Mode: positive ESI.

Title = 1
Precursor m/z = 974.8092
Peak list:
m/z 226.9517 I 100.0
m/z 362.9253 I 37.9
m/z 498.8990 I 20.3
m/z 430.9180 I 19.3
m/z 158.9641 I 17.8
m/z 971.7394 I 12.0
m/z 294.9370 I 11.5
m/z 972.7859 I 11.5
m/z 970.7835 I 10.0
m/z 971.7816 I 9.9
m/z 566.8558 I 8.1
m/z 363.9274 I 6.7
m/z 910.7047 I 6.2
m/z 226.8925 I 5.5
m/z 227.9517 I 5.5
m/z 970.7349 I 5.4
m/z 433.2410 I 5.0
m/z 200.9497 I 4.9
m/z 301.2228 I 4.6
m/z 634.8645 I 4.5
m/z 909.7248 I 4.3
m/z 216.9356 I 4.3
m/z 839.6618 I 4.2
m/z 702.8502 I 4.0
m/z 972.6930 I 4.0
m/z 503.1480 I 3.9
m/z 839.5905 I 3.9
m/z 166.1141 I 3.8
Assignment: Ion formula probably C63H108NO6+. A better scan would help confirm this. Much of the strong signal is not assigned to this ion. Retention 10.3 min.

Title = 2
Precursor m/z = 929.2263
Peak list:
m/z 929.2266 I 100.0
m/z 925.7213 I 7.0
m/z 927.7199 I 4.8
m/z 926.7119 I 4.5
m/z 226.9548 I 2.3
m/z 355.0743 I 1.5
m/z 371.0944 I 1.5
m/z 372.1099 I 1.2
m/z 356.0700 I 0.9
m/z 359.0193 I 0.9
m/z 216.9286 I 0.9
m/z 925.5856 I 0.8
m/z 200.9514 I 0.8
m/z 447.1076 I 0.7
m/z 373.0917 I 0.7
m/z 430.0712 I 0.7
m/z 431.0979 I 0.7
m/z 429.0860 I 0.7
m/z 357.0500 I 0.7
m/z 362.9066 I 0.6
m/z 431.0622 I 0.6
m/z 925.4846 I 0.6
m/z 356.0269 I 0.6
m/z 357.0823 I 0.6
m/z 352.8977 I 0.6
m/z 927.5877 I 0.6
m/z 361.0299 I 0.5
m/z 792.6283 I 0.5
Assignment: Reads as siloxane background ion. A better scan would help confirm this. Retention 9.7 min.

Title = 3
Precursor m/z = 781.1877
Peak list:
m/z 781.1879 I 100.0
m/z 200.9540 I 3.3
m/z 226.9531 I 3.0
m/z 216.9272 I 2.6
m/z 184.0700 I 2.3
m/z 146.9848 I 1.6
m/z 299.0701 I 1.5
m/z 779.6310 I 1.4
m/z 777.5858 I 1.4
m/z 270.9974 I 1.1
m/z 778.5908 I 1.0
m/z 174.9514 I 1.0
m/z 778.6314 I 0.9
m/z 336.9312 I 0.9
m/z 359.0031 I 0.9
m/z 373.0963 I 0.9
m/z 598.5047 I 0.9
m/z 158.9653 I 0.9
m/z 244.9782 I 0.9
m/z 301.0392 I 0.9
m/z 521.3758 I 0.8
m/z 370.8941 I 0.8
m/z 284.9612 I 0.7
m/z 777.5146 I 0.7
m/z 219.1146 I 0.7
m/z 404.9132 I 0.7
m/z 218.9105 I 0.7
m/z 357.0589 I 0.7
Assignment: Reads as siloxane background ion. A better scan would help confirm this. Retention 8.9 min.

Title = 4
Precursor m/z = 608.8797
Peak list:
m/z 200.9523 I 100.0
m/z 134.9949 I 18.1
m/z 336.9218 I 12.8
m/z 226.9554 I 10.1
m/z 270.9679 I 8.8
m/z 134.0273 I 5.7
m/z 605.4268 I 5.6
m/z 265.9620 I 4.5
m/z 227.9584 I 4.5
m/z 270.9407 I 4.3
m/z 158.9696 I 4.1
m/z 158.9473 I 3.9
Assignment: Reads as inorganic or metal-containing ion. Retention 10.2 min.

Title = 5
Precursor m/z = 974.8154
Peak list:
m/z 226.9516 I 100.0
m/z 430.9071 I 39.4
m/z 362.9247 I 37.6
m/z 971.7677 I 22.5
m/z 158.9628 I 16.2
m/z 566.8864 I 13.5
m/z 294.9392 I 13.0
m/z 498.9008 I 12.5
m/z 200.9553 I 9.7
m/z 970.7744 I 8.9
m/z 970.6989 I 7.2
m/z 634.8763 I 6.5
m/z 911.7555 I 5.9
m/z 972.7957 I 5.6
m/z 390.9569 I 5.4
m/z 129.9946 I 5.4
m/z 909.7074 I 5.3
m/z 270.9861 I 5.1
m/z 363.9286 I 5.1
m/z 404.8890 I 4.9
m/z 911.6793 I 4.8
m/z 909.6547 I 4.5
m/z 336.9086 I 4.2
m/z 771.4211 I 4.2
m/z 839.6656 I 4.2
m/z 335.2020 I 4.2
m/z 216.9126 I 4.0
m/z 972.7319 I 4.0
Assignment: Ion formula probably C63H108NO6+. A better scan would help confirm this. Much of the strong signal is not assigned to this ion. Retention 10.1 min.

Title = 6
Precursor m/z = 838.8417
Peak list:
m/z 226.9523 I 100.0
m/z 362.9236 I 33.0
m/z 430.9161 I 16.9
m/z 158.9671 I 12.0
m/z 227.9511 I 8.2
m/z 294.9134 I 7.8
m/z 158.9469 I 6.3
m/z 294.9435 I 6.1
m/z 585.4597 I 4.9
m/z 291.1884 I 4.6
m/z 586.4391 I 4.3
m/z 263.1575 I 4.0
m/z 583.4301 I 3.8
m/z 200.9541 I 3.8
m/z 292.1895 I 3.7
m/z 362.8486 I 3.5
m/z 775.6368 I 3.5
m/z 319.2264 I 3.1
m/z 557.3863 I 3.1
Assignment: Likely salt cluster ion: C12H8O20F6Na11+. Retention 10.0 min.

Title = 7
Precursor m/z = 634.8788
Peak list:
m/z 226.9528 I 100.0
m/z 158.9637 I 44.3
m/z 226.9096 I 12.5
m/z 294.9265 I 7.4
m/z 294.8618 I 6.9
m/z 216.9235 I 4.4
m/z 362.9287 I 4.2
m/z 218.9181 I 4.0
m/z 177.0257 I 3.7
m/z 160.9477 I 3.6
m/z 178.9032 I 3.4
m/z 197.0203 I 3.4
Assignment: Reads as inorganic or metal-containing ion. Retention 9.5 min.

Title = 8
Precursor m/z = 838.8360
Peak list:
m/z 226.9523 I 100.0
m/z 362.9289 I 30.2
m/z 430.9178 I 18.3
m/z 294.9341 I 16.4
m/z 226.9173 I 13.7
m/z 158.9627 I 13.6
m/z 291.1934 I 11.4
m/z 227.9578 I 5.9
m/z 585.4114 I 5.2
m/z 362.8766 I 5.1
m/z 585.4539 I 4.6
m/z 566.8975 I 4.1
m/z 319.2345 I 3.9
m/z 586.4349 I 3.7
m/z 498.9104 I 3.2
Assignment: Likely salt cluster ion: C12H8O20F6Na11+. Retention 10.0 min.

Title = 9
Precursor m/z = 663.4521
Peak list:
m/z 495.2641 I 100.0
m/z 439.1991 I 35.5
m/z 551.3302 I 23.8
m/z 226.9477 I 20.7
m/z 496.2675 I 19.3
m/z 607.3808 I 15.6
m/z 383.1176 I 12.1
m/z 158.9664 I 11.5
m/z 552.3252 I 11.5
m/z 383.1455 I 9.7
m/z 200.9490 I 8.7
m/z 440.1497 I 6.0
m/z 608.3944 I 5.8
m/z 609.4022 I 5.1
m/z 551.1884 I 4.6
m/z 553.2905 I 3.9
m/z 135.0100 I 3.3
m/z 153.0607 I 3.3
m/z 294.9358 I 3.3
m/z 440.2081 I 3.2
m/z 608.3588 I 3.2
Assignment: Ion formula C42H64O4P+; adduct and structure open. A better scan would help confirm this. Retention 9.9 min.

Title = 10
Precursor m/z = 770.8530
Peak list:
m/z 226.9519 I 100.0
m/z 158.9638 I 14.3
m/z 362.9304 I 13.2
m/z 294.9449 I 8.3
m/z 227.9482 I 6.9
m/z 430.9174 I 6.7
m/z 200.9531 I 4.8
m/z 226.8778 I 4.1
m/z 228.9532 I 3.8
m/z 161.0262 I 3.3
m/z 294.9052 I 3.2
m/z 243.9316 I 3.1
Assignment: Likely salt cluster ion: C11H7O18F6Na10+. Retention 10.1 min.

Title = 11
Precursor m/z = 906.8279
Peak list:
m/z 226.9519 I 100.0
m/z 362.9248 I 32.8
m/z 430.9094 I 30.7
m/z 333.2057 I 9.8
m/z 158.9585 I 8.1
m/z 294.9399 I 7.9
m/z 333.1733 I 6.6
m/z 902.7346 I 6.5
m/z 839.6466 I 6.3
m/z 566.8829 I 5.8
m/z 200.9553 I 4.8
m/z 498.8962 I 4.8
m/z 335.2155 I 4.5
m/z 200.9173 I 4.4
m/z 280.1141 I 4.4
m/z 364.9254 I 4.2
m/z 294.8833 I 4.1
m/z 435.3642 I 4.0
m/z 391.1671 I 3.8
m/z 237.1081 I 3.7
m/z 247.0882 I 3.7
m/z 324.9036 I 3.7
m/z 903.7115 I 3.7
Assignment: Likely salt cluster ion: C13H13O26Na14+. Retention 10.2 min.

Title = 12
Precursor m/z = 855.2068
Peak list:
m/z 855.2073 I 100.0 [C42H40NaO18+ precursor]
m/z 226.9449 I 1.6
m/z 356.0798 I 1.4 [C24H13NaO2+•]
m/z 378.9127 I 1.0
m/z 167.0605 I 0.9
m/z 357.0702 I 0.9
m/z 253.1317 I 0.7
m/z 853.6899 I 0.7
m/z 216.9193 I 0.7
m/z 310.9230 I 0.6
m/z 360.0243 I 0.6
m/z 301.0666 I 0.6
m/z 299.0691 I 0.6
m/z 373.0983 I 0.6
m/z 224.0666 I 0.6
m/z 223.0643 I 0.6
m/z 853.6107 I 0.5
Assignment: Ion formula probably C42H40NaO18+. A better scan would help confirm this. Retention 9.3 min.

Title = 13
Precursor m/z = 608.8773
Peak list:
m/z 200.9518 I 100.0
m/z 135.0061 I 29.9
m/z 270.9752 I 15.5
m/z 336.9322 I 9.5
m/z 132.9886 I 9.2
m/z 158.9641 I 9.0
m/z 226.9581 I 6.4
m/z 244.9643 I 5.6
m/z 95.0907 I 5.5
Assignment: Reads as inorganic or metal-containing ion. Retention 10.0 min.

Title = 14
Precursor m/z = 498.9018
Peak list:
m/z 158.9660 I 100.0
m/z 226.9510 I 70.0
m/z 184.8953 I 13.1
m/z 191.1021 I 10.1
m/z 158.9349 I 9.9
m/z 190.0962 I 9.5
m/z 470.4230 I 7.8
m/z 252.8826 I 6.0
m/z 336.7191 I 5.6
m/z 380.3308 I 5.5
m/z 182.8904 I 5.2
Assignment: Reads as inorganic or metal-containing ion. A better scan would help confirm this. Retention 9.2 min.

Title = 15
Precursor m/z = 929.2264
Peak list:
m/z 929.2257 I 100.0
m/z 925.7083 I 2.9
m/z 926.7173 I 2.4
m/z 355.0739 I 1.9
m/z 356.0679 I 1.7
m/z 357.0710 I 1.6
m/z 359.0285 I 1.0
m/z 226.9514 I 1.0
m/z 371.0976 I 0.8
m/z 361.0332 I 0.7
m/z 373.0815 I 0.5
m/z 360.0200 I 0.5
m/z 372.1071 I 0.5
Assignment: Reads as siloxane background ion. A better scan would help confirm this. Retention 9.7 min.

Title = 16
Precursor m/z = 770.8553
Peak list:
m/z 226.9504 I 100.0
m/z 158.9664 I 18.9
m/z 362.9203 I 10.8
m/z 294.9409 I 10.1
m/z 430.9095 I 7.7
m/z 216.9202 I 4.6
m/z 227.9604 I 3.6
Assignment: Likely salt cluster ion: C11H7O18F6Na10+. Retention 10.0 min.

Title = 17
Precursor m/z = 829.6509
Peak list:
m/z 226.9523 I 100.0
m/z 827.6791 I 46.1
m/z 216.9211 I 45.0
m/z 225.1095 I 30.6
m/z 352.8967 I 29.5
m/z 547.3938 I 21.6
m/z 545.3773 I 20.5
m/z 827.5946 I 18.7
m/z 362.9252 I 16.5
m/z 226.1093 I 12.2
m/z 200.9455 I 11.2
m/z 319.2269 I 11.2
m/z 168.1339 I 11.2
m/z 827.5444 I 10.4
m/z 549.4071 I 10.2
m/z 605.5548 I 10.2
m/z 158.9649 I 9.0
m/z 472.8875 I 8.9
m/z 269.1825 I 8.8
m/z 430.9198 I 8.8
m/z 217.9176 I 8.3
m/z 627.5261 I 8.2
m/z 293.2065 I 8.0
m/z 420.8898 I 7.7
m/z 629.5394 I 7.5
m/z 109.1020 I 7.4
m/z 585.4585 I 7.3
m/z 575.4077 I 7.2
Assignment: Low-mass fragments fit 109.1020 C8H13+. Retention 10.0 min.

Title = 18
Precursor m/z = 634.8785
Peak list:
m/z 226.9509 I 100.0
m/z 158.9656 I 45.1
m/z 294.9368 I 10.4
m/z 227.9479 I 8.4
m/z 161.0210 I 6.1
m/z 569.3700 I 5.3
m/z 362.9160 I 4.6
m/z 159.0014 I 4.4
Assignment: Reads as inorganic or metal-containing ion. Retention 9.4 min.

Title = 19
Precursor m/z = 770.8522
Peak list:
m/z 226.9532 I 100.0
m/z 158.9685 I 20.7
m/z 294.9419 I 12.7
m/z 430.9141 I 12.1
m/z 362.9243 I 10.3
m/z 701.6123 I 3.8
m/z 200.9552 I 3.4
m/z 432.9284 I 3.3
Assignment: Likely salt cluster ion: C11H7O18F6Na10+. A better scan would help confirm this. Retention 10.0 min.

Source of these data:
Source given for the study: animalia
Mass spectrometer: maXis
Preparation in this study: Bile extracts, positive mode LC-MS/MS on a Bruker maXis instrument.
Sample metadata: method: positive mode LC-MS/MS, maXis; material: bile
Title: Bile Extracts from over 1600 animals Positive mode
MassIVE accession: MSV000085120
